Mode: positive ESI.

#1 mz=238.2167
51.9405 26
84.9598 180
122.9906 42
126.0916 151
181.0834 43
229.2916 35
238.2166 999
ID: Best ion formula, uncertain: C15H28NO+. Retention 5.5 min.

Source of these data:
Acquired on: Q Exactive
Study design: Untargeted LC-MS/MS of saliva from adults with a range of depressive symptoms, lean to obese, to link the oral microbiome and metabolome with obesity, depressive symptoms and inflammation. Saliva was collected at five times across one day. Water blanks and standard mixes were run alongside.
Sample metadata: run type: blank
Title: SEED - Saliva Dataset
Keywords: saliva, human, SEED
